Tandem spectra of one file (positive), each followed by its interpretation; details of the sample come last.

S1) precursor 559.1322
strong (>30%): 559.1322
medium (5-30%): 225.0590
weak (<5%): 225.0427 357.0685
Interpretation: Likely siloxane background ion. A better scan would help confirm this. Eluted at 536 s.

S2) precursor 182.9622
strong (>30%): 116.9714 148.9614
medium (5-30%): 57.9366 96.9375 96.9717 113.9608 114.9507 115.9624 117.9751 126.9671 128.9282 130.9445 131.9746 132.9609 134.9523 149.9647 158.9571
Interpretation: Likely inorganic or metal-containing ion. Eluted at 792 s.

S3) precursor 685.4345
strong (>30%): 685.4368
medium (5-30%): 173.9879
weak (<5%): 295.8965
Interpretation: Composition C42H63NaO4P+; not identified further. Another ion of the same compound would help confirm this. Eluted at 704 s.

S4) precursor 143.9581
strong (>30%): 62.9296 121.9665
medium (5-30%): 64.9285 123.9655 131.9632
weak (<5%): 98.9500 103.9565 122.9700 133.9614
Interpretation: Likely inorganic or metal-containing ion. Eluted at 745 s.

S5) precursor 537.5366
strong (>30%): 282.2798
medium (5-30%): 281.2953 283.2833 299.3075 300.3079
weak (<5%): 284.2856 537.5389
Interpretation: Tentative composition C34H69N2O2+. This spectrum alone may not be enough to confirm it. Eluted at 717 s.
Possible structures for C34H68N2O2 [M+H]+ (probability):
- N-[2-(hexadecanoylamino)ethyl]hexadecanamide, CCCCCCCCCCCCCCCC(=O)NCCNC(=O)CCCCCCCCCCCCCCC (36%)
- not listed (64%)
Peaks:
- 281.2953 C18H37N2+
- 282.2798 C18H36NO+
- 537.5389 precursor

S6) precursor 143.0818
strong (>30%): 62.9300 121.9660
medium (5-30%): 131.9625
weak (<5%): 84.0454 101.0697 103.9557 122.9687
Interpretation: Tentative composition C6H11N2O2+. Much of the strong signal is not assigned to this ion. Eluted at 785 s.

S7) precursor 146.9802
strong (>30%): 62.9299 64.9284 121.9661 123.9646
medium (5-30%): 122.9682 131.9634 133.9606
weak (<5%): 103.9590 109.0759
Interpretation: Likely inorganic or metal-containing ion. Eluted at 738 s.

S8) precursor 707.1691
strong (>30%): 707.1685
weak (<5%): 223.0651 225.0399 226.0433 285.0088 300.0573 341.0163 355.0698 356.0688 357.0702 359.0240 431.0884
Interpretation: Likely siloxane background ion. A better scan would help confirm this. Eluted at 600 s.

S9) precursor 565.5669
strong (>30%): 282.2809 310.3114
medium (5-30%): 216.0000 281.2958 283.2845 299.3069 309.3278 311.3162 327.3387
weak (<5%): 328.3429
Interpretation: Ion C36H73N2O2+, likely [M+H]+ of C36H72N2O2; structure open. Eluted at 784 s.

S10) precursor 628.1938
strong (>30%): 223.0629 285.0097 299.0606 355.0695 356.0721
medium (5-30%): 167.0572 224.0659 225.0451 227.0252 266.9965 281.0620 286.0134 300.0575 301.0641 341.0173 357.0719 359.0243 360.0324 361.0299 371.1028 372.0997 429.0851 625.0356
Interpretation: Likely siloxane background ion. Eluted at 570 s.

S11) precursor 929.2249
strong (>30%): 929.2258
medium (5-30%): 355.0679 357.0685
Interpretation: Likely siloxane background ion. A better scan would help confirm this. Eluted at 682 s.

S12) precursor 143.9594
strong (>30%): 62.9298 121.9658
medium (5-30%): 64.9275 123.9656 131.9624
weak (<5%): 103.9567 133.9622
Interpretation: Likely inorganic or metal-containing ion. Eluted at 778 s.

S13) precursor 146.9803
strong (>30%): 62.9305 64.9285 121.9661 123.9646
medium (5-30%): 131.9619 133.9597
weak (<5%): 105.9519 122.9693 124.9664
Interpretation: Likely inorganic or metal-containing ion. Eluted at 788 s.

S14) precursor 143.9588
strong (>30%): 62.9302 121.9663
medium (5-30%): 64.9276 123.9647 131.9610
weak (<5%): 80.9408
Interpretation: Likely inorganic or metal-containing ion. Eluted at 690 s.

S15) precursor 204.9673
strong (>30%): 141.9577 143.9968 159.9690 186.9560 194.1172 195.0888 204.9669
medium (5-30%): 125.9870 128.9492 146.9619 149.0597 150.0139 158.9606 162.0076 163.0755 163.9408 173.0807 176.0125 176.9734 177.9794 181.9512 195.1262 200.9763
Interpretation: Neutral losses: H2O to 186.9560, CO to 176.9734, CH2O2 to 158.9606. Eluted at 158 s.

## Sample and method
Acquired on: maXis
Run type: blank
Method: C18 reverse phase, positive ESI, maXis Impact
Title: Sytem wide MS class 2018 Food group 4 milk yogurt
